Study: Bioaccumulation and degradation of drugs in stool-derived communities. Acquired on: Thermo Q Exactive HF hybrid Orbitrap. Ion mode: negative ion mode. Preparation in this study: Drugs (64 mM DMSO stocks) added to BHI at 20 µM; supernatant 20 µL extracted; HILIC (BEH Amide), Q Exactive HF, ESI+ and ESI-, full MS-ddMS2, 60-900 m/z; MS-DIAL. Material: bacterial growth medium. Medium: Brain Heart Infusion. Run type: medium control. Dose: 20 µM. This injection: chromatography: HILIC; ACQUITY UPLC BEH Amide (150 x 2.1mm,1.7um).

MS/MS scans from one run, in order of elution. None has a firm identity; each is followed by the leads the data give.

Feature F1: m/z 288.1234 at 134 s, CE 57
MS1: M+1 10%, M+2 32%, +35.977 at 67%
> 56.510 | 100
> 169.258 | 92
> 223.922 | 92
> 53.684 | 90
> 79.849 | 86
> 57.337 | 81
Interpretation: Composition C11H19ClN5O2-; not identified further. Another ion of the same compound would help confirm this. Much of the strong signal is not assigned to this ion.

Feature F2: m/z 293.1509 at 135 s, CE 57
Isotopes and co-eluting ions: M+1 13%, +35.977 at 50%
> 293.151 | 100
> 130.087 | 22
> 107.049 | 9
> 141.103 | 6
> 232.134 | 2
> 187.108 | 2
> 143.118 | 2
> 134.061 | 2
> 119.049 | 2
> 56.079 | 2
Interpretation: Tentatively H-Tyr-Leu-OH, CC(C)CC(NC(=O)C(N)Cc1ccc(O)cc1)C(=O)O or a related isomer (C15H22N2O4, [M-H]-). Class: Carboxylic acids and derivatives.
Fragment ions: m/z 107.049 C7H7O- loss of C8H14N2O3; m/z 119.049 C8H7O- loss of C7H14N2O3; m/z 130.087 C6H12NO2- loss of C9H9NO2; m/z 134.061 C8H8NO- loss of C7H13NO3; m/z 141.103 C7H13N2O- loss of C8H8O3; m/z 143.118 C7H15N2O- loss of C8H6O3; m/z 187.108 C8H15N2O3- loss of C7H6O; m/z 232.134 C14H18NO2- loss of CH3NO2; m/z 293.151 precursor
Possible structures for C15H22N2O4 [M-H]- (probability): H-Tyr-Leu-OH, CC(C)CC(NC(=O)C(N)Cc1ccc(O)cc1)C(=O)O, p=0.54; H-Tyr-Ile-OH, CCC(C)C(NC(=O)C(N)Cc1ccc(O)cc1)C(=O)O, p=0.34; not listed, p=0.12

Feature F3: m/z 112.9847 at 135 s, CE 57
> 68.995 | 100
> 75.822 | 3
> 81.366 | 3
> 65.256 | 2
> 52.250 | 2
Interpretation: Likely Trifluoroacetic acid, O=C(O)C(F)(F)F (C2HF3O2, [M-H]-). Class: Carboxylic acids and derivatives. This scan alone may not settle the call.
Fragment ions: m/z 68.995 CF3- loss of CO2
Possible structures for C2HF3O2 [M-H]- (probability): Trifluoroacetic acid, O=C(O)C(F)(F)F, p=0.78; not listed, p=0.22

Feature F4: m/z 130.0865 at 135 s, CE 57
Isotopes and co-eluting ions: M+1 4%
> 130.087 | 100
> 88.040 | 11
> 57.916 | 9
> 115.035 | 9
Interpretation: Ion formula probably C6H12NO2-. Possibly formed in the source.

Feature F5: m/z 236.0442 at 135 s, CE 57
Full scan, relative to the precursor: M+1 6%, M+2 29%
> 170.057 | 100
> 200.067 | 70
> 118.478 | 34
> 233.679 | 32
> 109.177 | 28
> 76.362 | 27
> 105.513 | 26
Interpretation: Ion formula probably C7H11ClN3O4-.
Fragment ions: m/z 170.057 C6H8N3O3- loss of CH3ClO; m/z 200.067 C7H10N3O4- loss of HCl

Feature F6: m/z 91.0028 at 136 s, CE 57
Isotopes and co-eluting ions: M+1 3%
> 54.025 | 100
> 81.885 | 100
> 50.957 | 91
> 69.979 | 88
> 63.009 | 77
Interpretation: Reads as inorganic or metal-containing ion.

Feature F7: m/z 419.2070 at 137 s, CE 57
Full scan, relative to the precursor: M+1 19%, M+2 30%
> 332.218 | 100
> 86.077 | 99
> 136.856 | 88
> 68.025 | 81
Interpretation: Composition C18H32ClN4O5-; not identified further. Another ion of the same compound would help confirm this. Much of the strong signal is not assigned to this ion.

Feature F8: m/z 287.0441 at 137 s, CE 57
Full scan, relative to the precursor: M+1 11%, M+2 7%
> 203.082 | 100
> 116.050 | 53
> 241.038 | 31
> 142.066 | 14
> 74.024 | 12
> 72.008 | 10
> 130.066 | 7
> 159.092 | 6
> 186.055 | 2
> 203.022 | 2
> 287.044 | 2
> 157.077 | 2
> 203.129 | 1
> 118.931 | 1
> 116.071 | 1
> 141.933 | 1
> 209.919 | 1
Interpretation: Losses from the precursor: CH2O2 to 241.038. Ranked ion formulas (unconfirmed): C11H12ClN2O5-, score 0.23.

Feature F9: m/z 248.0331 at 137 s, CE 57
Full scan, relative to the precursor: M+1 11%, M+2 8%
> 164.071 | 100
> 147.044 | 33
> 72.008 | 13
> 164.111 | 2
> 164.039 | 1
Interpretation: Ranked ion formulas (unconfirmed): C9H11ClNO5-, score 0.19.

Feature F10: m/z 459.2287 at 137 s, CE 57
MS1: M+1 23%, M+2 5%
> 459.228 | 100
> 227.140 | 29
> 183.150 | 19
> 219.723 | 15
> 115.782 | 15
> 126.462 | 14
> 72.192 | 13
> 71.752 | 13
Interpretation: Composition C20H35N4O6S-; not identified further. This scan alone may not settle the call.

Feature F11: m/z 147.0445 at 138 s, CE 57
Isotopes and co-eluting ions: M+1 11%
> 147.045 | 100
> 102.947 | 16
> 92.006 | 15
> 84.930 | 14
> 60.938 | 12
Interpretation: Ion formula probably C9H7O2-.

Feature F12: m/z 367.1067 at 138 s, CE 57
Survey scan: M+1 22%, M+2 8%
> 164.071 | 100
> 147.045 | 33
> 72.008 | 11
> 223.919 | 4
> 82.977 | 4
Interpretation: Ion formula probably C17H19O9-. This scan alone may not settle the call. Much of the strong signal is not assigned to this ion.

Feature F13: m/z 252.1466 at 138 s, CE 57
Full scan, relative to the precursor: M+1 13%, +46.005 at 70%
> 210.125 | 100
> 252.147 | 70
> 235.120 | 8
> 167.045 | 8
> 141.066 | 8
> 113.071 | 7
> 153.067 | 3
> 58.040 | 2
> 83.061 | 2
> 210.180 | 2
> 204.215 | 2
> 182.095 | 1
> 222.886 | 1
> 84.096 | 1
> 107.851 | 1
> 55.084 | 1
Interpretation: Tentatively Verpacamide A, NC(N)=NCCCC1NC(=O)C2CCCN2C1=O or a related isomer (C11H19N5O2, [M-H]-). Class: Carboxylic acids and derivatives.
Fragment ions: m/z 113.071 C5H9N2O- loss of C6H9N3O; m/z 141.066 C6H9N2O2- loss of C5H9N3; m/z 210.125 C10H16N3O2- loss of CH2N2; m/z 235.120 C11H15N4O2- loss of NH3; m/z 252.147 precursor
Possible structures for C11H19N5O2 [M-H]- (probability): Verpacamide A, NC(N)=NCCCC1NC(=O)C2CCCN2C1=O, p=0.62; not listed, p=0.38

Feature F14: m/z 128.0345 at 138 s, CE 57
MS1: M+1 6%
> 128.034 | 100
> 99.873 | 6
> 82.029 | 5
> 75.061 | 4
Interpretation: Ion formula probably C5H6NO3-.

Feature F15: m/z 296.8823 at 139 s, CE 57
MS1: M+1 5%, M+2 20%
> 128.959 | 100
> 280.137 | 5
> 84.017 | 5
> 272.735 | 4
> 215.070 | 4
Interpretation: Reads as inorganic or metal-containing ion.

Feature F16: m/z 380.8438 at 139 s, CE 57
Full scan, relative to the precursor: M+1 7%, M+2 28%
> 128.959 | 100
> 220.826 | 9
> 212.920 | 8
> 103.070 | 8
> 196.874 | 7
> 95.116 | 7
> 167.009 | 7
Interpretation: Reads as inorganic or metal-containing ion.

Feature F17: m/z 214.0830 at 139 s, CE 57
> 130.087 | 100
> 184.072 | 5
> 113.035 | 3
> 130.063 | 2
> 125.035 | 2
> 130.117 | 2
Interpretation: Ion formula probably C8H12N3O4-. The spectrum may be mixed.
Fragment ions: m/z 130.087 C6H12NO2- loss of C2N2O2; m/z 184.072 C7H10N3O3- loss of CH2O

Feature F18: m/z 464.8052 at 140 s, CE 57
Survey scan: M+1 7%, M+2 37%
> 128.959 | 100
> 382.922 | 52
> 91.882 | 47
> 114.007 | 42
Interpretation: Reads as inorganic or metal-containing ion.

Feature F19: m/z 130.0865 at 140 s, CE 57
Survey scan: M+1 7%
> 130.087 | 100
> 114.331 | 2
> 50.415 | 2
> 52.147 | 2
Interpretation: Composition C6H12NO2-; not identified further. This scan alone may not settle the call.

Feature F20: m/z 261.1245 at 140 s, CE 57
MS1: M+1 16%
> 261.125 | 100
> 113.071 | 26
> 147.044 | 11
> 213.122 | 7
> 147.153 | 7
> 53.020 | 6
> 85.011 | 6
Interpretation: Ion formula probably C14H17N2O3-.
Fragment ions: m/z 113.071 C5H9N2O- loss of C9H8O2; m/z 147.044 C9H7O2- loss of C5H10N2O; m/z 261.125 precursor

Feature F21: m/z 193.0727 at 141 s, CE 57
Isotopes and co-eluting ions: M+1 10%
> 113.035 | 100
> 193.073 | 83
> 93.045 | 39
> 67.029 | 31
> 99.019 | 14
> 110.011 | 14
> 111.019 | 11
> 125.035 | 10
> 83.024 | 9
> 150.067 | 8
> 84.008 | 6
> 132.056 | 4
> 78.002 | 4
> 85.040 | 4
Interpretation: Tentatively Cyclo(-Gly-His), O=C1CNC(=O)C(Cc2cnc[nH]2)N1 or a related isomer (C8H10N4O2, [M-H]-). Class: Carboxylic acids and derivatives.
Fragment ions: m/z 67.029 C3H3N2- loss of C5H6N2O2; m/z 83.024 C3H3N2O- loss of C5H6N2O; m/z 84.008 C3H2NO2- loss of C5H7N3; m/z 93.045 C5H5N2- loss of C3H4N2O2; m/z 99.019 C3H3N2O2- loss of C5H6N2; m/z 111.019 C4H3N2O2- loss of C4H6N2; m/z 113.035 C4H5N2O2- loss of C4H4N2; m/z 125.035 C5H5N2O2- loss of C3H4N2; m/z 132.056 C7H6N3- loss of CH3NO2; m/z 150.067 C7H8N3O- loss of HNCO; m/z 193.073 precursor
Possible structures for C8H10N4O2 [M-H]- (probability): Cyclo(-Gly-His), O=C1CNC(=O)C(Cc2cnc[nH]2)N1, p=0.65; not listed, p=0.35

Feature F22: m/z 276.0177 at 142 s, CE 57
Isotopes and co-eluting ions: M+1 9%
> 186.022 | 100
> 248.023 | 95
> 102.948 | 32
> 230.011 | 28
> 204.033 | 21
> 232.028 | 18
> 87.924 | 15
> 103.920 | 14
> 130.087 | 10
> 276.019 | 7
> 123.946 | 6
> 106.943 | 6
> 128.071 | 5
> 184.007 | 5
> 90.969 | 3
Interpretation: Ion formula probably C9H10NO7S-.
Fragment ions: m/z 128.071 C6H10NO2- loss of C3O5S; m/z 184.007 C7H6NO3S- loss of C2H4O4; m/z 186.022 C7H8NO3S- loss of C2H2O4; m/z 204.033 C7H10NO4S- loss of C2O3; m/z 230.011 C8H8NO5S- loss of CH2O2; m/z 232.028 C8H10NO5S- loss of CO2; m/z 248.023 C8H10NO6S- loss of CO; m/z 276.019 precursor

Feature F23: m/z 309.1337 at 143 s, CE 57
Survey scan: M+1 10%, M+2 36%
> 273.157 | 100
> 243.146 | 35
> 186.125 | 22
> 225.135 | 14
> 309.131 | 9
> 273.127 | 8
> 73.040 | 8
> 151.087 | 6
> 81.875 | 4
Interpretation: Likely formula C11H22N4O4 ([M+Cl]-, ion C11H22ClN4O4-).
Fragment ions: m/z 73.040 C2H5N2O-; m/z 151.087 C8H11N2O- loss of C3H11ClN2O3; m/z 186.125 C8H16N3O2- loss of C3H6ClNO2; m/z 243.146 C10H19N4O3- loss of CH3ClO; m/z 273.157 C11H21N4O4- loss of HCl; m/z 309.131 precursor
Possible structures for C11H22N4O4 [M+Cl]- (probability): CC(C)CC(NC(=O)C(N)CO)C(=O)NCC(N)=O, p=0.15; CCC(C)C(NC(=O)C(N)CO)C(=O)NCC(N)=O (in silico), p=0.06; not listed, p=0.79

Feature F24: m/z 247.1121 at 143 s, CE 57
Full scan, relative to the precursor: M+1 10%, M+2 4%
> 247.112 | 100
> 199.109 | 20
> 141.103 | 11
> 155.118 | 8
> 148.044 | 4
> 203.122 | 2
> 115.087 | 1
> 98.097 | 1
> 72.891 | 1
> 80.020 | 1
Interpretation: Likely CSCCC(NC(=O)C(N)C(C)C)C(=O)O or a close isomer (C10H20N2O3S, [M-H]-). Class: Carboxylic acids and derivatives.
Fragment ions: m/z 98.097 C6H12N- loss of C4H7NO3S; m/z 115.087 C5H11N2O- loss of C5H8O2S; m/z 141.103 C7H13N2O- loss of C3H6O2S; m/z 148.044 C5H10NO2S- loss of C5H9NO; m/z 155.118 C8H15N2O- loss of C2H4O2S; m/z 199.109 C9H15N2O3- loss of CH4S; m/z 203.122 C9H19N2OS- loss of CO2; m/z 247.112 precursor
Possible structures for C10H20N2O3S [M-H]- (probability): CSCCC(NC(=O)C(N)C(C)C)C(=O)O, p=0.84; not listed, p=0.16

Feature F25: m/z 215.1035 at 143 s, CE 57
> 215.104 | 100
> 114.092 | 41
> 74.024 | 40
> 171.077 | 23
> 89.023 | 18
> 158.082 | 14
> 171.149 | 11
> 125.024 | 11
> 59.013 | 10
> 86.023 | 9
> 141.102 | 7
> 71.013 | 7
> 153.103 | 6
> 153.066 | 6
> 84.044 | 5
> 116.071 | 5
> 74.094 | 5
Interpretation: Likely formula C9H16N2O4 ([M-H]-, ion C9H15N2O4-). Class: Carboxylic acids and derivatives. The spectrum may be mixed.
Fragment ions: m/z 59.013 C2H3O2- loss of C7H12N2O2; m/z 71.013 C3H3O2- loss of C6H12N2O2; m/z 74.024 C2H4NO2- loss of C7H11NO2; m/z 84.044 C4H6NO- loss of C5H9NO3; m/z 86.023 C3H4NO2- loss of C6H11NO2; m/z 89.023 C3H5O3- loss of C6H10N2O; m/z 114.092 C6H12NO- loss of C3H3NO3; m/z 116.071 C5H10NO2- loss of C4H5NO2; m/z 125.024 C6H5O3- loss of C3H10N2O; m/z 141.102 C7H13N2O- loss of C2H2O3; m/z 153.066 C7H9N2O2- loss of C2H6O2; m/z 153.103 C8H13N2O- loss of CH2O3; m/z 158.082 C7H12NO3- loss of C2H3NO; m/z 171.077 C7H11N2O3- loss of C2H4O; m/z 215.104 precursor
